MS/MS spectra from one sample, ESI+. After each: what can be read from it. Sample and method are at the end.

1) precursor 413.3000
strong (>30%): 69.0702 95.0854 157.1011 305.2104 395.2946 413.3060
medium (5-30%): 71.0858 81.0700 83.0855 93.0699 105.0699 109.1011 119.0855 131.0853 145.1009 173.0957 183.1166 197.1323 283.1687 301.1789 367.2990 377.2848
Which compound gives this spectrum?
By mass alone: 157.1011 C12H13+, 145.1009 C11H13+, 131.0853 C10H11+, 119.0855 C9H11+, 109.1011 C8H13+, 105.0699 C8H9+, 95.0854 C7H11+, 93.0699 C7H9+, 83.0855 C6H11+, 81.0700 C6H9+, 71.0858 C5H11+, 69.0702 C5H9+. Eluted at 4.6 min.

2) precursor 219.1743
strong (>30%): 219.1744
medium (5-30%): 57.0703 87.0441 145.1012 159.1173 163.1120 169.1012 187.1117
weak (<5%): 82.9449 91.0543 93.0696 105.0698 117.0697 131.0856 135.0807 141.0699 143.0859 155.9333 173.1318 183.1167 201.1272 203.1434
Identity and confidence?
Composition C15H23O+; not identified further. Eluted at 4.6 min.
Peak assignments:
57.0703 = C4H9+ (C11H14O lost)
91.0543 = C7H7+ (C8H16O lost)
93.0696 = C7H9+ (C8H14O lost)
105.0698 = C8H9+ (C7H14O lost)
117.0697 = C9H9+ (C6H14O lost)
131.0856 = C10H11+ (C5H12O lost)
135.0807 = C9H11O+ (C6H12 lost)
145.1012 = C11H13+ (C4H10O lost)
159.1173 = C12H15+ (C3H8O lost)
163.1120 = C11H15O+ (C4H8 lost)
173.1318 = C13H17+ (C2H6O lost)
203.1434 = C14H19O+ (CH4 lost)
219.1744 = C15H23O+ (precursor)

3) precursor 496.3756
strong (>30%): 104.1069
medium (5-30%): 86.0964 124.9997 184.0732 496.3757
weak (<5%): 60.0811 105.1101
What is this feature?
Probably LPC O-17:0, C25H54NO6P, as [M+H]+. Eluted at 4.6 min.
Peak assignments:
86.0964 = C5H12N+
104.1069 = C5H14NO+
124.9997 = C2H6O4P+
184.0732 = C5H15NO4P+
496.3757 = C25H55NO6P+ (precursor)

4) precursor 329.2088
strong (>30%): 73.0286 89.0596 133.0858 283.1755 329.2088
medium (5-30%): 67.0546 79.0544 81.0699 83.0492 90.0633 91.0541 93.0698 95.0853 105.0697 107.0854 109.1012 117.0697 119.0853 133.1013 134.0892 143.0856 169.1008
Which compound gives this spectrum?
Ion C19H30NaO3+, likely [M+Na]+ of C19H30O3; structure open. Eluted at 4.6 min.
Peak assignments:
67.0546 = C5H7+
73.0286 = C3H5O2+
79.0544 = C6H7+
81.0699 = C6H9+
83.0492 = C5H7O+
91.0541 = C7H7+
93.0698 = C7H9+
95.0853 = C7H11+
105.0697 = C8H9+
107.0854 = C8H11+
109.1012 = C8H13+
117.0697 = C9H9+
119.0853 = C9H11+
133.1013 = C10H13+ (C9H17NaO3 lost)
143.0856 = C11H11+ (C8H19NaO3 lost)
169.1008 = C13H13+ (C6H17NaO3 lost)
329.2088 = C19H30NaO3+ (precursor)

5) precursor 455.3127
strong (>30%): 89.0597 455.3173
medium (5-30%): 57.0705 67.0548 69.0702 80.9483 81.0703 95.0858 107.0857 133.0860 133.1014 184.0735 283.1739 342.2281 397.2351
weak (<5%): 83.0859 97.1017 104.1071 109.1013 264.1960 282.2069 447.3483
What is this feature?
Tentative composition C29H43O4+. A better scan would help confirm this. Eluted at 4.6 min.
Peak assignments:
57.0705 = C4H9+
67.0548 = C5H7+
69.0702 = C5H9+
81.0703 = C6H9+
83.0859 = C6H11+
95.0858 = C7H11+
97.1017 = C7H13+
107.0857 = C8H11+
109.1013 = C8H13+
133.1014 = C10H13+
184.0735 = C9H12O4+•
397.2351 = C25H33O4+ (C4H10 lost)
455.3173 = C29H43O4+ (precursor)

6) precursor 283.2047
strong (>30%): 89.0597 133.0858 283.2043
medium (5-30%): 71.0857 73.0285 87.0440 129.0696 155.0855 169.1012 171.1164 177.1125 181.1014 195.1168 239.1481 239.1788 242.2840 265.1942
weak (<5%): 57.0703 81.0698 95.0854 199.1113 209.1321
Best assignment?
Composition C20H27O+; not identified further. A better scan would help confirm this. Much of the strong signal is not assigned to this ion. Eluted at 4.6 min.

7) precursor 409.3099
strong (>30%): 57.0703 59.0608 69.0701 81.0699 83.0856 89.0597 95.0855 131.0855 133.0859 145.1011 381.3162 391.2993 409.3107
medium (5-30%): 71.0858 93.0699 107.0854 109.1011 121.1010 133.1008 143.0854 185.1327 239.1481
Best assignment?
Tentative composition C28H41O2+. Eluted at 4.7 min.
Peak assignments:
57.0703 = C4H9+
69.0701 = C5H9+
71.0858 = C5H11+
81.0699 = C6H9+
83.0856 = C6H11+
93.0699 = C7H9+
95.0855 = C7H11+
107.0854 = C8H11+
109.1011 = C8H13+
121.1010 = C9H13+
131.0855 = C10H11+
133.1008 = C10H13+
143.0854 = C11H11+
145.1011 = C11H13+
185.1327 = C14H17+
381.3162 = C27H41O+ (CO lost)
391.2993 = C28H39O+ (H2O lost)
409.3107 = C28H41O2+ (precursor)

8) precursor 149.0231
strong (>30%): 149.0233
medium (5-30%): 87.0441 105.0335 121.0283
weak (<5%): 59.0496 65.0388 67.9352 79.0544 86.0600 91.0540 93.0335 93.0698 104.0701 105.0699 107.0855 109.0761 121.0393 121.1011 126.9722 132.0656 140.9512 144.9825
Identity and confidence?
Tentative composition C8H5O3+. Eluted at 4.7 min.

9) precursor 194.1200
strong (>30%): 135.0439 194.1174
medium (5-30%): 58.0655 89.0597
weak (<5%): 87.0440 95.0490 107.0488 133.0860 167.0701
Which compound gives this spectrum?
Ion C11H16NO2+, likely [M+H]+ of C11H15NO2; structure open. Eluted at 4.7 min.
Structure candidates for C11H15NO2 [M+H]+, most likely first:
Butyl 4-aminobenzoate, CCCCOC(=O)c1ccc(N)cc1 (20%)
pentyl pyridine-4-carboxylate, CCCCCOC(=O)c1ccncc1 (4%)
not listed (76%)
Peak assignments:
58.0655 = C3H8N+ (C8H8O2 lost)
87.0440 = C4H7O2+ (C7H9N lost)
95.0490 = C6H7O+ (C5H9NO lost)
107.0488 = C7H7O+ (C4H9NO lost)
135.0439 = C8H7O2+ (C3H9N lost)
194.1174 = C11H16NO2+ (precursor)

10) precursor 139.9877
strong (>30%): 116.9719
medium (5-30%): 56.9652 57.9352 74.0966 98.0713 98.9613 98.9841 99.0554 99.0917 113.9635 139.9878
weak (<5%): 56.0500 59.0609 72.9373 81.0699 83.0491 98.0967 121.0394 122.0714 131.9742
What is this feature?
Reads as inorganic or metal-containing ion. Eluted at 4.7 min.

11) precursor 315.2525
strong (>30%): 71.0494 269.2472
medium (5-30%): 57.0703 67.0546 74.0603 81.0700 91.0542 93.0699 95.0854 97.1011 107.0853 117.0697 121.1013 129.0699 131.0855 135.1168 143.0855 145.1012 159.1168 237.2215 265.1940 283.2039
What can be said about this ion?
Ion C18H35O4+, likely [M+H]+ of C18H34O4; structure open. Eluted at 4.7 min.
Peak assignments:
57.0703 = C4H9+
67.0546 = C5H7+
71.0494 = C4H7O+
81.0700 = C6H9+
91.0542 = C7H7+
93.0699 = C7H9+
95.0854 = C7H11+
97.1011 = C7H13+
107.0853 = C8H11+
117.0697 = C9H9+ (C9H26O4 lost)
121.1013 = C9H13+ (C9H22O4 lost)
129.0699 = C10H9+ (C8H26O4 lost)
131.0855 = C10H11+ (C8H24O4 lost)
135.1168 = C10H15+ (C8H20O4 lost)
143.0855 = C11H11+ (C7H24O4 lost)
145.1012 = C11H13+ (C7H22O4 lost)
159.1168 = C12H15+ (C6H20O4 lost)
237.2215 = C16H29O+ (C2H6O3 lost)
269.2472 = C17H33O2+ (CH2O2 lost)

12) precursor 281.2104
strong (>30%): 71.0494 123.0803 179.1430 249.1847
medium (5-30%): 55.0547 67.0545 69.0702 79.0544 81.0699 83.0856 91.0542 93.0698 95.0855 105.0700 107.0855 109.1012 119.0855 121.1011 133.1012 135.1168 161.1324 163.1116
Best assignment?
Composition C17H29O3+; not identified further. Eluted at 4.7 min.
Peak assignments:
55.0547 = C4H7+
67.0545 = C5H7+
69.0702 = C5H9+
71.0494 = C4H7O+
79.0544 = C6H7+
81.0699 = C6H9+
83.0856 = C6H11+ (C11H18O3 lost)
91.0542 = C7H7+ (C10H22O3 lost)
93.0698 = C7H9+ (C10H20O3 lost)
95.0855 = C7H11+ (C10H18O3 lost)
105.0700 = C8H9+ (C9H20O3 lost)
107.0855 = C8H11+ (C9H18O3 lost)
109.1012 = C8H13+ (C9H16O3 lost)
119.0855 = C9H11+ (C8H18O3 lost)
121.1011 = C9H13+ (C8H16O3 lost)
123.0803 = C8H11O+ (C9H18O2 lost)
133.1012 = C10H13+ (C7H16O3 lost)
135.1168 = C10H15+ (C7H14O3 lost)
161.1324 = C12H17+ (C5H12O3 lost)
163.1116 = C11H15O+ (C6H14O2 lost)
179.1430 = C12H19O+ (C5H10O2 lost)
249.1847 = C16H25O2+ (CH4O lost)

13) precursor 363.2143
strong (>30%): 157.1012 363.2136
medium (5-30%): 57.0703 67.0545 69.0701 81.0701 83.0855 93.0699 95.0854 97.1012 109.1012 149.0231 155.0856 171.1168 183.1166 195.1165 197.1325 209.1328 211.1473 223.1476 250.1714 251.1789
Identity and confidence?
By mass alone: 171.1168 C13H15+, 157.1012 C12H13+, 155.0856 C12H11+, 109.1012 C8H13+, 97.1012 C7H13+, 95.0854 C7H11+, 93.0699 C7H9+, 83.0855 C6H11+, 81.0701 C6H9+, 69.0701 C5H9+, 67.0545 C5H7+, 57.0703 C4H9+. Eluted at 4.7 min.

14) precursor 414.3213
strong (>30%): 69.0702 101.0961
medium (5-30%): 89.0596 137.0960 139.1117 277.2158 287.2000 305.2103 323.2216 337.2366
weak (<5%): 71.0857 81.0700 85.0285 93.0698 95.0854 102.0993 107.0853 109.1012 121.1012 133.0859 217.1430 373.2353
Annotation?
Tentative composition C23H44NO5+. Eluted at 4.7 min.
Peak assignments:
69.0702 = C5H9+
81.0700 = C6H9+
85.0285 = C4H5O2+
95.0854 = C7H11+
101.0961 = C6H13O+
109.1012 = C8H13+
121.1012 = C9H13+
137.0960 = C9H13O+
139.1117 = C9H15O+
337.2366 = C20H33O4+ (C3H11NO lost)

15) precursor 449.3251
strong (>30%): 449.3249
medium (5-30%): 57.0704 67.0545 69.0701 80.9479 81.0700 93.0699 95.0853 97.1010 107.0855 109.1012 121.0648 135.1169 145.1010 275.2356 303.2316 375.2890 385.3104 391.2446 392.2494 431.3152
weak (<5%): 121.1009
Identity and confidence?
Tentative composition C27H45O5+. Eluted at 4.8 min.
Peak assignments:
57.0704 = C4H9+
67.0545 = C5H7+
69.0701 = C5H9+
81.0700 = C6H9+
93.0699 = C7H9+
95.0853 = C7H11+
97.1010 = C7H13+
107.0855 = C8H11+
109.1012 = C8H13+
121.0648 = C8H9O+
121.1009 = C9H13+
135.1169 = C10H15+
145.1010 = C11H13+
275.2356 = C19H31O+ (C8H14O4 lost)
303.2316 = C20H31O2+ (C7H14O3 lost)
375.2890 = C24H39O3+ (C3H6O2 lost)
385.3104 = C26H41O2+ (CH2O2 + H2O lost)
431.3152 = C27H43O4+ (H2O lost)
449.3249 = C27H45O5+ (precursor)

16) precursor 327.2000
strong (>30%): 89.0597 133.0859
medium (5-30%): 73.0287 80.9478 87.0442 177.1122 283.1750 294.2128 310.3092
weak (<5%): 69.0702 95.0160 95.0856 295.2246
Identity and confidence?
[M+H]+ of C14H30O8, probably heptaethylene glycol, OCCOCCOCCOCCOCCOCCOCCO. Likely class: Organooxygen compounds. Eluted at 4.8 min.
Structure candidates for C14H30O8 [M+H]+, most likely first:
heptaethylene glycol, OCCOCCOCCOCCOCCOCCOCCO (72%)
not listed (28%)
Peak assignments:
73.0287 = C3H5O2+
87.0442 = C4H7O2+
89.0597 = C4H9O2+
133.0859 = C6H13O3+ (C8H18O5 lost)
177.1122 = C8H17O4+ (C6H14O4 lost)
283.1750 = C12H27O7+ (C2H4O lost)

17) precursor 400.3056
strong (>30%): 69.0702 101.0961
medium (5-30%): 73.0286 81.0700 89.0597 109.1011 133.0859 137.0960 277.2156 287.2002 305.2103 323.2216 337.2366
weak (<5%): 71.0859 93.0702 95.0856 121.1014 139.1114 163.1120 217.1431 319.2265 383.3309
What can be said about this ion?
Ion C22H42NO5+, likely [M+NH4]+ of C22H38O5; structure open. Eluted at 4.8 min.
Peak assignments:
69.0702 = C5H9+
73.0286 = C3H5O2+
81.0700 = C6H9+
101.0961 = C6H13O+
109.1011 = C8H13+
121.1014 = C9H13+
137.0960 = C9H13O+
139.1114 = C9H15O+
217.1431 = C11H21O4+ (C11H21NO lost)
287.2002 = C19H27O2+ (C3H15NO3 lost)
305.2103 = C19H29O3+ (C3H13NO2 lost)
323.2216 = C19H31O4+ (C3H11NO lost)
337.2366 = C20H33O4+ (C2H9NO lost)

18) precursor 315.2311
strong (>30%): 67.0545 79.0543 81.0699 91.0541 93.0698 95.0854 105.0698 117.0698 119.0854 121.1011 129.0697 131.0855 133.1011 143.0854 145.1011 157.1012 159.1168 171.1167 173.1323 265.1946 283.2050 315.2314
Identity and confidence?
Tentatively the lipid FA 20:5;O methyl ester (C21H32O3, [M+H-H2O]+). Eluted at 4.8 min.
Peak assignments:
67.0545 = C5H7+
79.0543 = C6H7+
81.0699 = C6H9+
91.0541 = C7H7+
93.0698 = C7H9+
95.0854 = C7H11+
105.0698 = C8H9+
117.0698 = C9H9+ (C12H22O2 lost)
119.0854 = C9H11+ (C12H20O2 lost)
121.1011 = C9H13+ (C12H18O2 lost)
129.0697 = C10H9+ (C11H22O2 lost)
131.0855 = C10H11+ (C11H20O2 lost)
133.1011 = C10H13+ (C11H18O2 lost)
143.0854 = C11H11+ (C10H20O2 lost)
145.1011 = C11H13+ (C10H18O2 lost)
157.1012 = C12H13+ (C9H18O2 lost)
159.1168 = C12H15+ (C9H16O2 lost)
171.1167 = C13H15+ (C8H16O2 lost)
173.1323 = C13H17+ (C8H14O2 lost)
265.1946 = C20H25+ (CH6O2 lost)
283.2050 = C20H27O+ (CH4O lost)
315.2314 = C21H31O2+ (precursor)

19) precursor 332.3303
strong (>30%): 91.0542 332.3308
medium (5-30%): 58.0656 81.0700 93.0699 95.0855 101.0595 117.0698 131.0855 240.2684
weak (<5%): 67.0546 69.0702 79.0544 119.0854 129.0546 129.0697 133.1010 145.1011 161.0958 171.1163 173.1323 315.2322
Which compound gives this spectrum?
Likely Benzyl-dimethyl-tetradecylammonium, CCCCCCCCCCCCCC[N+](C)(C)Cc1ccccc1 or a close isomer (C23H42N, [M]+). Likely class: Benzene and substituted derivatives. Eluted at 4.8 min.
Structure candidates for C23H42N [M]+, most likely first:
Benzyl-dimethyl-tetradecylammonium, CCCCCCCCCCCCCC[N+](C)(C)Cc1ccccc1 (79%)
not listed (21%)
Peak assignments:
58.0656 = C3H8N+
67.0546 = C5H7+
69.0702 = C5H9+
79.0544 = C6H7+
81.0700 = C6H9+
91.0542 = C7H7+
93.0699 = C7H9+
95.0855 = C7H11+
117.0698 = C9H9+
119.0854 = C9H11+
131.0855 = C10H11+
133.1010 = C10H13+ (C13H29N lost)
145.1011 = C11H13+ (C12H29N lost)
173.1323 = C13H17+ (C10H25N lost)
240.2684 = C16H34N+ (C7H8 lost)
332.3308 = C23H42N+ (precursor)

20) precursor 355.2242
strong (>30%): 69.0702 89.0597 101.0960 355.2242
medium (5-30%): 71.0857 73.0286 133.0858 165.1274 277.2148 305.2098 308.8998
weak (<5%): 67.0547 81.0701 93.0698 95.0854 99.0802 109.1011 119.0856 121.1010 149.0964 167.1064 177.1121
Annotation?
Tentative composition C21H32NaO3+. A better scan would help confirm this. Eluted at 4.8 min.
Structure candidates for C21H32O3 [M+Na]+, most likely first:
17alpha-hydroxypregnenolone, CC(=O)C1(O)CCC2C3CC=C4CC(O)CCC4(C)C3CCC21C (18%)
Alfaxalone, CC(=O)C1CCC2C3CCC4CC(O)CCC4(C)C3C(=O)CC12C (5%)
21-Hydroxypregnenolone, CC12CCC(O)CC1=CCC1C2CCC2(C)C(C(=O)CO)CCC12 (3%)
not listed (74%)
Peak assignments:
67.0547 = C5H7+
69.0702 = C5H9+
71.0857 = C5H11+
73.0286 = C3H5O2+
81.0701 = C6H9+
93.0698 = C7H9+
95.0854 = C7H11+
99.0802 = C6H11O+
101.0960 = C6H13O+
109.1011 = C8H13+
119.0856 = C9H11+
121.1010 = C9H13+
149.0964 = C10H13O+
165.1274 = C11H17O+ (C10H15NaO2 lost)
167.1064 = C10H15O2+ (C11H17NaO lost)
355.2242 = C21H32NaO3+ (precursor)

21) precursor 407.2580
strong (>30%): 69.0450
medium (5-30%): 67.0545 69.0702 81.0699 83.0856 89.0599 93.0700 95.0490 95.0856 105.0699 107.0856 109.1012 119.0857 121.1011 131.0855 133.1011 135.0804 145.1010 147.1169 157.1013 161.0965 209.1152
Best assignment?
Tentative composition C27H35O3+. A better scan would help confirm this. Eluted at 4.9 min.
Peak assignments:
67.0545 = C5H7+
69.0702 = C5H9+
81.0699 = C6H9+
83.0856 = C6H11+
93.0700 = C7H9+
95.0490 = C6H7O+
95.0856 = C7H11+
105.0699 = C8H9+
107.0856 = C8H11+
109.1012 = C8H13+
119.0857 = C9H11+
121.1011 = C9H13+
131.0855 = C10H11+
133.1011 = C10H13+
135.0804 = C9H11O+
145.1010 = C11H13+
147.1169 = C11H15+
157.1013 = C12H13+
161.0965 = C11H13O+

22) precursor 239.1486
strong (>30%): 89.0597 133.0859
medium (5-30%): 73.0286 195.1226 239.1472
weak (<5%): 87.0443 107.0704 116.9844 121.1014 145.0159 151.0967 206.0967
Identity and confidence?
[M+H]+ of C10H22O6, probably pentaethylene glycol, OCCOCCOCCOCCOCCO. Likely class: Organooxygen compounds. Eluted at 4.9 min.
Structure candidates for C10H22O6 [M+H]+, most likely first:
pentaethylene glycol, OCCOCCOCCOCCOCCO (87%)
not listed (13%)
Peak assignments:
73.0286 = C3H5O2+ (C7H18O4 lost)
87.0443 = C4H7O2+ (C6H16O4 lost)
89.0597 = C4H9O2+ (C6H14O4 lost)
133.0859 = C6H13O3+ (C4H10O3 lost)
195.1226 = C8H19O5+ (C2H4O lost)
239.1472 = C10H23O6+ (precursor)

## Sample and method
Source given for the study: environmental samples
MS platform: Q Exactive
Preparation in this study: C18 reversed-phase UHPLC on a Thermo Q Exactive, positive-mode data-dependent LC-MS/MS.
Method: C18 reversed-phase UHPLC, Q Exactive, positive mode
Dataset: EMP 500 Metabolomics
